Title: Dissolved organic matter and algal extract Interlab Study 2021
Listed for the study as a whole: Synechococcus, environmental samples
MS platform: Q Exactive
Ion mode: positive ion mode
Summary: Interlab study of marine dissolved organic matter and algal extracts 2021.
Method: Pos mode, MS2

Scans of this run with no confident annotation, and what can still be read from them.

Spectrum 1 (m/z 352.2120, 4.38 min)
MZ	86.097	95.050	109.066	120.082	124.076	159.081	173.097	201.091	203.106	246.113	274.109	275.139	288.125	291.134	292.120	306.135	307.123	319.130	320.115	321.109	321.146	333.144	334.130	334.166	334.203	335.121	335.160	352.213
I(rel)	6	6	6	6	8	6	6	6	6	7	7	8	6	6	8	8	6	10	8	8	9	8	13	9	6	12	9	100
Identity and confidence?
Best ion formula, uncertain: C19H30NO5+. Another ion of the same compound would help confirm this.

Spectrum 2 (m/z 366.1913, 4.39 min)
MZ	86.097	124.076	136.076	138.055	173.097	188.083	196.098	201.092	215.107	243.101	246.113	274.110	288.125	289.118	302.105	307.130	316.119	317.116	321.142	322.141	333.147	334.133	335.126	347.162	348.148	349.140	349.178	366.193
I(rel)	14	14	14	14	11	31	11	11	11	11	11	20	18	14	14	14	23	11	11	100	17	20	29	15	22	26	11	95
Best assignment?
Best ion formula, uncertain: C19H28NO6+.

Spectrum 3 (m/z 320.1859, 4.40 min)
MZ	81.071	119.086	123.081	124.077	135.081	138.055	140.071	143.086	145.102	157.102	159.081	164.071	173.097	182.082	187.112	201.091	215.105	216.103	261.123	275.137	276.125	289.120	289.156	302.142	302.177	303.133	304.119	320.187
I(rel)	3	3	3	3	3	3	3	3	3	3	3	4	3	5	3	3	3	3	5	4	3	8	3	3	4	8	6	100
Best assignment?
Best ion formula, uncertain: C18H26NO4+. Estimated probability 0.65.
Peaks: m/z 320.187 C18H26NO4+ (precursor) | m/z 302.177 C18H24NO3+ | m/z 276.125 C15H18NO4+ | m/z 216.103 C13H14NO2+ | m/z 201.091 C13H13O2+ | m/z 187.112 C13H15O+ | m/z 182.082 C9H12NO3+ | m/z 173.097 C12H13O+ | m/z 164.071 C9H10NO2+ | m/z 159.081 C11H11O+ | m/z 157.102 C12H13+ | m/z 143.086 C11H11+ | m/z 140.071 C7H10NO2+ | m/z 138.055 C7H8NO2+ | m/z 124.077 C7H10NO+ | m/z 119.086 C9H11+ | m/z 81.071 C6H9+

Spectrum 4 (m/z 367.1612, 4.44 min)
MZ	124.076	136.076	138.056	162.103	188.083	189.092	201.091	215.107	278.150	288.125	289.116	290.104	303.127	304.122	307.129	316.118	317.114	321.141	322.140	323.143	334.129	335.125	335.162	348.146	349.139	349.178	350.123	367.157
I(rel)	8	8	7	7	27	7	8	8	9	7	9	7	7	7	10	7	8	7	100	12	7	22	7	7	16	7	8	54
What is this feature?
Low-mass fragments fit 162.103 C9H12N3+, 138.056 C7H8NO2+, 136.076 C8H10NO+, 124.076 C7H10NO+. No formula scored well. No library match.

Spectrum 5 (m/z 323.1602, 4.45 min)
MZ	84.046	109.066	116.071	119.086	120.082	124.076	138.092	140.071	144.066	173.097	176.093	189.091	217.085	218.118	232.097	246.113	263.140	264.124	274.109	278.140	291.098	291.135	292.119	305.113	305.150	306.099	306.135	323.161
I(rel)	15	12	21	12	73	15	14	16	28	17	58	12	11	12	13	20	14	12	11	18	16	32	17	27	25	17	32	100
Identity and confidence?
Tentatively COC(=O)CCC(NC(=O)C(N)Cc1ccccc1)C(=O)OC or a related isomer (C16H22N2O5, [M+H]+). Likely class: Carboxylic acids and derivatives. Estimated probability 0.51.
Chance of each structure for C16H22N2O5 [M+H]+: COC(=O)CCC(NC(=O)C(N)Cc1ccccc1)C(=O)OC 0.18 | other 0.82
Peaks: m/z 323.161 C16H23N2O5+ (precursor) | m/z 306.135 C16H20NO5+ | m/z 292.119 C15H18NO5+ | m/z 291.135 C15H19N2O4+ | m/z 278.140 C15H20NO4+ | m/z 274.109 C15H16NO4+ | m/z 246.113 C14H16NO3+ | m/z 218.118 C13H16NO2+ | m/z 176.093 C7H14NO4+ | m/z 173.097 C12H13O+ | m/z 144.066 C6H10NO3+ | m/z 140.071 C7H10NO2+ | m/z 138.092 C8H12NO+ | m/z 124.076 C7H10NO+ | m/z 120.082 C8H10N+ | m/z 119.086 C9H11+ | m/z 116.071 C5H10NO2+ | m/z 109.066 C7H9O+ | m/z 84.046 C4H6NO+

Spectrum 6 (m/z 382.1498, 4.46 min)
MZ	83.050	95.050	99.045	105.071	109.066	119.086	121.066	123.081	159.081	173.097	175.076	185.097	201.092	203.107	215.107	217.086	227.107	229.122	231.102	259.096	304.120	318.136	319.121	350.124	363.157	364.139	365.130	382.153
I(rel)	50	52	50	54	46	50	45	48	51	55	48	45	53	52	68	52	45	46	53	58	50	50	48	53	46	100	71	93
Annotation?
Composition C18H24NO8+; not identified further. Estimated probability 1.00.
Peaks: m/z 382.153 C18H24NO8+ (precursor) | m/z 319.121 C17H19O6+ | m/z 318.136 C17H20NO5+ | m/z 304.120 C16H18NO5+ | m/z 227.107 C15H15O2+ | m/z 215.107 C14H15O2+ | m/z 203.107 C13H15O2+ | m/z 201.092 C13H13O2+ | m/z 185.097 C13H13O+ | m/z 175.076 C11H11O2+ | m/z 173.097 C12H13O+ | m/z 159.081 C11H11O+ | m/z 121.066 C8H9O+ | m/z 119.086 C9H11+ | m/z 109.066 C7H9O+ | m/z 105.071 C8H9+ | m/z 99.045 C5H7O2+ | m/z 95.050 C6H7O+ | m/z 83.050 C5H7O+

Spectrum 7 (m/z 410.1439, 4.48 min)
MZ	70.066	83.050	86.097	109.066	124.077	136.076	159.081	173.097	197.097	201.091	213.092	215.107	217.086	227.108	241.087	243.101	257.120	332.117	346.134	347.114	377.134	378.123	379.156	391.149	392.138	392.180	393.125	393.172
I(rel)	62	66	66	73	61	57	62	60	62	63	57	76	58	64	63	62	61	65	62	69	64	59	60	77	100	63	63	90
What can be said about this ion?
Best ion formula, uncertain: C19H24NO9+. Another ion of the same compound would help confirm this. Estimated probability 0.76.
Peaks: m/z 392.138 C19H22NO8+ | m/z 257.120 C16H17O3+ | m/z 241.087 C15H13O3+ | m/z 227.108 C15H15O2+ | m/z 213.092 C14H13O2+ | m/z 201.091 C13H13O2+ | m/z 197.097 C14H13O+ | m/z 173.097 C12H13O+ | m/z 159.081 C11H11O+ | m/z 136.076 C8H10NO+ | m/z 124.077 C7H10NO+ | m/z 109.066 C7H9O+ | m/z 86.097 C5H12N+ | m/z 83.050 C5H7O+ | m/z 70.066 C4H8N+

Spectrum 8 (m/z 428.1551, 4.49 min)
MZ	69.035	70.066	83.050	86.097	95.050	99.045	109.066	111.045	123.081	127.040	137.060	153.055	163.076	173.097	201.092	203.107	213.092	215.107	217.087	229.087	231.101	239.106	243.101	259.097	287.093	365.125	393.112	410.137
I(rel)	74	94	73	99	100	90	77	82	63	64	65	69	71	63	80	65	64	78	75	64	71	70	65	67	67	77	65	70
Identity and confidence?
Best ion formula, uncertain: C19H26NO10+. Estimated probability 0.81.
Peaks: m/z 365.125 C18H21O8+ | m/z 287.093 C16H15O5+ | m/z 229.087 C14H13O3+ | m/z 217.087 C13H13O3+ | m/z 213.092 C14H13O2+ | m/z 203.107 C13H15O2+ | m/z 201.092 C13H13O2+ | m/z 173.097 C12H13O+ | m/z 163.076 C10H11O2+ | m/z 153.055 C8H9O3+ | m/z 137.060 C8H9O2+ | m/z 127.040 C6H7O3+ | m/z 111.045 C6H7O2+ | m/z 109.066 C7H9O+ | m/z 99.045 C5H7O2+ | m/z 95.050 C6H7O+ | m/z 83.050 C5H7O+ | m/z 69.035 C4H5O+

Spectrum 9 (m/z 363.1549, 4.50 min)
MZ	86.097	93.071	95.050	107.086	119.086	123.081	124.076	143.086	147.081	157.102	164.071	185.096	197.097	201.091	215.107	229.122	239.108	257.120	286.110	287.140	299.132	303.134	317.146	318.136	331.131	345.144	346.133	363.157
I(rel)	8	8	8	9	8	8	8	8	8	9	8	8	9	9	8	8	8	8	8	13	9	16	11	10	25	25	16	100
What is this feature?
Best ion formula, uncertain: C18H23N2O6+. The call may need more than this one scan. Estimated probability 0.58.
Peaks: m/z 363.157 C18H23N2O6+ (precursor) | m/z 331.131 C17H19N2O5+ | m/z 318.136 C17H20NO5+ | m/z 287.140 C16H19N2O3+ | m/z 286.110 C16H16NO4+ | m/z 239.108 C16H15O2+ | m/z 197.097 C14H13O+ | m/z 185.096 C13H13O+ | m/z 164.071 C9H10NO2+ | m/z 157.102 C12H13+ | m/z 147.081 C10H11O+ | m/z 143.086 C11H11+ | m/z 124.076 C7H10NO+ | m/z 119.086 C9H11+ | m/z 107.086 C8H11+ | m/z 95.050 C6H7O+ | m/z 93.071 C7H9+ | m/z 86.097 C5H12N+

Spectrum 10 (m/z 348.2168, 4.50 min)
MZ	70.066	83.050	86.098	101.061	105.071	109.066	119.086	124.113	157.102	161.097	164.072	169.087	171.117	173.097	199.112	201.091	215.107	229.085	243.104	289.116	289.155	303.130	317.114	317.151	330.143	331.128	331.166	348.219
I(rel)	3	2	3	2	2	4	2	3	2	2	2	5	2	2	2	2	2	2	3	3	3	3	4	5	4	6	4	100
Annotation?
Composition C20H30NO4+; not identified further. Estimated probability 0.99.
Peaks: m/z 348.219 C20H30NO4+ (precursor) | m/z 215.107 C14H15O2+ | m/z 201.091 C13H13O2+ | m/z 173.097 C12H13O+ | m/z 171.117 C13H15+ | m/z 169.087 C9H13O3+ | m/z 164.072 C9H10NO2+ | m/z 161.097 C11H13O+ | m/z 157.102 C12H13+ | m/z 119.086 C9H11+ | m/z 109.066 C7H9O+ | m/z 105.071 C8H9+ | m/z 101.061 C5H9O2+ | m/z 83.050 C5H7O+

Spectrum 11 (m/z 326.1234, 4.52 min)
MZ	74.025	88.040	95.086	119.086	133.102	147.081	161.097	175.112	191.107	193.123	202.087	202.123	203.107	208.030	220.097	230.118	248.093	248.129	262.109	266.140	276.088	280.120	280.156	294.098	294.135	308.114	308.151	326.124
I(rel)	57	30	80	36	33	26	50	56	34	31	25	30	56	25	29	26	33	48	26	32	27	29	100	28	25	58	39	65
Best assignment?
Best ion formula, uncertain: C15H20NO7+. Estimated probability 0.75.
Peaks: m/z 326.124 C15H20NO7+ (precursor) | m/z 308.114 C15H18NO6+ | m/z 294.098 C14H16NO6+ | m/z 280.120 C14H18NO5+ | m/z 276.088 C14H14NO5+ | m/z 262.109 C14H16NO4+ | m/z 248.129 C14H18NO3+ | m/z 248.093 C13H14NO4+ | m/z 220.097 C12H14NO3+ | m/z 203.107 C13H15O2+ | m/z 202.123 C13H16NO+ | m/z 202.087 C12H12NO2+ | m/z 193.123 C12H17O2+ | m/z 191.107 C12H15O2+ | m/z 175.112 C12H15O+ | m/z 161.097 C11H13O+ | m/z 147.081 C10H11O+ | m/z 119.086 C9H11+ | m/z 95.086 C7H11+ | m/z 88.040 C3H6NO2+ | m/z 74.025 C2H4NO2+

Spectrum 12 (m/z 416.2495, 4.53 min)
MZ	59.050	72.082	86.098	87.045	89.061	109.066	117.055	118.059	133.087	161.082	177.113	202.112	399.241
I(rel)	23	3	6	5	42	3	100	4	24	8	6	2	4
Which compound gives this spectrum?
Tentatively COC(=O)COCCOCCOCCOCCOCCOCCOCCO (C17H34O10, [M+NH4]+). Likely class: Carboxylic acids and derivatives. Estimated probability 0.69.
Chance of each structure for C17H34O10 [M+NH4]+: COC(=O)COCCOCCOCCOCCOCCOCCOCCO 0.69 | O=C(O)CCOCCOCCOCCOCCOCCOCCOCCO 0.04 | other 0.27
Peaks: m/z 177.113 C8H17O4+ | m/z 161.082 C7H13O4+ | m/z 117.055 C5H9O3+ | m/z 89.061 C4H9O2+ | m/z 87.045 C4H7O2+ | m/z 59.050 C3H7O+

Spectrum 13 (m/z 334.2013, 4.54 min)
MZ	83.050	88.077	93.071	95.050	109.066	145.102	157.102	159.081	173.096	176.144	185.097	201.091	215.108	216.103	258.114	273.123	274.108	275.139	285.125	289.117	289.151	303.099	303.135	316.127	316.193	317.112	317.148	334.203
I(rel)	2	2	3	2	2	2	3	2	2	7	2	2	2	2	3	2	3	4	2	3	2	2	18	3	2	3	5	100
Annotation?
Best ion formula, uncertain: C19H28NO4+.

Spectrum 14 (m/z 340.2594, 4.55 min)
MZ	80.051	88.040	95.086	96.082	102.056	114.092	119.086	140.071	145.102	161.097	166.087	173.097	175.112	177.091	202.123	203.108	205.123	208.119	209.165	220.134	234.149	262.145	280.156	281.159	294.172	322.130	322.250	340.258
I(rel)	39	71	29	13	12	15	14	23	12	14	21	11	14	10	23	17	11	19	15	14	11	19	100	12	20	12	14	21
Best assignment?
Best ion formula, uncertain: C18H34N3O3+. The call may need more than this one scan. Estimated probability 0.73.
Chance of each structure for C18H33N3O3 [M+H]+: O=C1CCCCCNC(=O)CCCCCNC(=O)CCCCCN1 0.38 | other 0.62
Peaks: m/z 340.258 C18H34N3O3+ (precursor) | m/z 209.165 C12H21N2O+ | m/z 177.091 C11H13O2+ | m/z 175.112 C12H15O+ | m/z 173.097 C12H13O+ | m/z 166.087 C9H12NO2+ | m/z 161.097 C11H13O+ | m/z 140.071 C7H10NO2+ | m/z 119.086 C9H11+ | m/z 114.092 C6H12NO+ | m/z 102.056 C4H8NO2+ | m/z 96.082 C6H10N+ | m/z 95.086 C7H11+ | m/z 88.040 C3H6NO2+ | m/z 80.051 C5H6N+

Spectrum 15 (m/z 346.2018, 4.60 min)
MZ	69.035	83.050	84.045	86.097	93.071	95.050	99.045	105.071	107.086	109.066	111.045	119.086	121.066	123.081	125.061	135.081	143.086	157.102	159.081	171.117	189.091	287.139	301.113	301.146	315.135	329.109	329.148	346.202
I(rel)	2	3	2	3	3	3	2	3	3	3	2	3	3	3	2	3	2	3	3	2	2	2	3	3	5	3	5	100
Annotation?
Best ion formula, uncertain: C20H28NO4+. A better scan would help confirm this. Estimated probability 0.64.
Peaks: m/z 346.202 C20H28NO4+ (precursor) | m/z 301.146 C18H21O4+ | m/z 189.091 C12H13O2+ | m/z 171.117 C13H15+ | m/z 159.081 C11H11O+ | m/z 157.102 C12H13+ | m/z 143.086 C11H11+ | m/z 125.061 C7H9O2+ | m/z 121.066 C8H9O+ | m/z 119.086 C9H11+ | m/z 111.045 C6H7O2+ | m/z 109.066 C7H9O+ | m/z 107.086 C8H11+ | m/z 105.071 C8H9+ | m/z 99.045 C5H7O2+ | m/z 95.050 C6H7O+ | m/z 93.071 C7H9+ | m/z 86.097 C5H12N+ | m/z 84.045 C4H6NO+ | m/z 83.050 C5H7O+ | m/z 69.035 C4H5O+
